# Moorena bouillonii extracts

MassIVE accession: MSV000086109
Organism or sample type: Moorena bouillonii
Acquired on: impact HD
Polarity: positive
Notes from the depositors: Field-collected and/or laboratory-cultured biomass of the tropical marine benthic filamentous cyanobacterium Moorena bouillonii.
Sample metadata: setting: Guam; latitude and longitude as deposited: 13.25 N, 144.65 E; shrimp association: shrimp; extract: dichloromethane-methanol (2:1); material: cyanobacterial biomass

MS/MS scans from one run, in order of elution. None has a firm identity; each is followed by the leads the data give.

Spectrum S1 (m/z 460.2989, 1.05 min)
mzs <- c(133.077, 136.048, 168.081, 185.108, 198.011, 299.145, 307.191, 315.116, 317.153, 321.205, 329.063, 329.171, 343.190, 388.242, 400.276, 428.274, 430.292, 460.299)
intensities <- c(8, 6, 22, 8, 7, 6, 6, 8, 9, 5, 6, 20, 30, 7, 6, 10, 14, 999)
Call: Precursor loses C2H4O2 to 400.276. Small ions: 168.081 C12H10N+.

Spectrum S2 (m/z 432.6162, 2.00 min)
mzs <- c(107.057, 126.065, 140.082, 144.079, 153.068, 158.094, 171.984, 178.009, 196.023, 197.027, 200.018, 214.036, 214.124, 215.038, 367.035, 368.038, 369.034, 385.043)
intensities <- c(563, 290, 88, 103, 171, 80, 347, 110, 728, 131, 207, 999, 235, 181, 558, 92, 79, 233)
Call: Unassigned.

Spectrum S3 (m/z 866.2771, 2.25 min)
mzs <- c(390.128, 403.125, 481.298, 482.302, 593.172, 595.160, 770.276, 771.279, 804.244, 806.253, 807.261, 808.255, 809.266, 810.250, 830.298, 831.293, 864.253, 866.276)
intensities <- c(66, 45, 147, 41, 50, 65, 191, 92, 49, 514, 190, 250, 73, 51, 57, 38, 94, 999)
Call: Precursor loses HCl to 830.298, C2H4O2 to 806.253.

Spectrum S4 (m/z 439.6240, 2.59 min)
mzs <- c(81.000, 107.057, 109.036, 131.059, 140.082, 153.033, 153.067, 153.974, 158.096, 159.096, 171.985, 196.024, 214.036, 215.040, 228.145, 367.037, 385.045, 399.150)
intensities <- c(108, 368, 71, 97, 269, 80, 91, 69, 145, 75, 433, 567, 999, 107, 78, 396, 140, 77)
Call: Small ions: 158.096 C11H12N+, 140.082 C6H10N3O+.

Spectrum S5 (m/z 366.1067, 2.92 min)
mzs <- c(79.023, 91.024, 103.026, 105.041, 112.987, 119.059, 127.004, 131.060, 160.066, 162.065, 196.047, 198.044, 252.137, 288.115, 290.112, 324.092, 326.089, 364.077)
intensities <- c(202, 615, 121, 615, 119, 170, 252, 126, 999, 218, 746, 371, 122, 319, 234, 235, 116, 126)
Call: Small ions: 131.060 C8H7N2+.

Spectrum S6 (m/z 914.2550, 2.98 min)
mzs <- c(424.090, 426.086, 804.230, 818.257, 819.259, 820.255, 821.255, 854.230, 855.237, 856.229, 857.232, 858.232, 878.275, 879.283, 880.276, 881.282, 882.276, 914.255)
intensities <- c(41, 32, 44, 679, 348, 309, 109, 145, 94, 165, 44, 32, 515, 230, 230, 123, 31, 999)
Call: Precursor loses HCl to 878.275, C2H4O2 to 854.230.

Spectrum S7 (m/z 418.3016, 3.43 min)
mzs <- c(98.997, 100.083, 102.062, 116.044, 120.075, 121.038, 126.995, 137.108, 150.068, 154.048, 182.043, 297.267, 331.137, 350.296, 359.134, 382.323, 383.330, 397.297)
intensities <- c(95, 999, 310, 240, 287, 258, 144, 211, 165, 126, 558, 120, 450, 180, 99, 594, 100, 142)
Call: Precursor loses HCl to 382.323. Small ions: 137.108 C8H13N2+.

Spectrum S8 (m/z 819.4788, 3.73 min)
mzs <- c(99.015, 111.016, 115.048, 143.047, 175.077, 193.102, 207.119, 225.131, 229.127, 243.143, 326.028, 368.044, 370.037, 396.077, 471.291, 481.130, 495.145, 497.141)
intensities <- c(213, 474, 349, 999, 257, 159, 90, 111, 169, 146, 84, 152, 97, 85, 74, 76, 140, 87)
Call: No confident match or formula.

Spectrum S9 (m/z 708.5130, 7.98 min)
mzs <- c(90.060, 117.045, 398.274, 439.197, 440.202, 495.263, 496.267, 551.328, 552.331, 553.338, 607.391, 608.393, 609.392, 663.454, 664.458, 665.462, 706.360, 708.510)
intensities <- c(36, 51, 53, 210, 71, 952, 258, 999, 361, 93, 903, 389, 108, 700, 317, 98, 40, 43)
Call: Precursor loses C2H7N to 663.454. Small ions: 117.045 C7H5N2+.
